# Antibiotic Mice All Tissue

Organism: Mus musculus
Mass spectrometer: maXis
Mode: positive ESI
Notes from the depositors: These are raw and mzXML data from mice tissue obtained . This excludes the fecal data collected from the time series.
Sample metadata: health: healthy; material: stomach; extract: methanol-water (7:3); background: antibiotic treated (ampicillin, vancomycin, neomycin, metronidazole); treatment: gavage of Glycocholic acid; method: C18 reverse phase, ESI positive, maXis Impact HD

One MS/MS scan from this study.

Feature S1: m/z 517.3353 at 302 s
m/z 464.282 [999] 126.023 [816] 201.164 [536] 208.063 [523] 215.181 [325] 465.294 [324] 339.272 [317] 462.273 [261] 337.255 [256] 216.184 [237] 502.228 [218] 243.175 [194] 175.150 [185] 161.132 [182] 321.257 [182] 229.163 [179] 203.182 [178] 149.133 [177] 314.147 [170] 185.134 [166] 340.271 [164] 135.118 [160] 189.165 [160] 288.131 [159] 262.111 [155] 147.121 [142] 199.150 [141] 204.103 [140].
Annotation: Best ion formula, uncertain: C26H49N2O6S+.
Structure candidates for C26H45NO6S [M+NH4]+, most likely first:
  CC(CCC(=O)NCCS(=O)(=O)O)C1CCC2C1C(C)CC1C2C(O)CC2CC(O)CCC21C (0.13)
  Taurodeoxycholic acid, CC(CCC(=O)NCCS(=O)(=O)O)C1CCC2C3CCC4CC(O)CCC4(C)C3CC(O)C12C (0.09)
  CC(CCC(=O)NCCS(=O)(=O)O)C1CCC2C3C(O)CC4C(O)CCCC4(C)C3CCC12C (0.03)
  other (0.75)
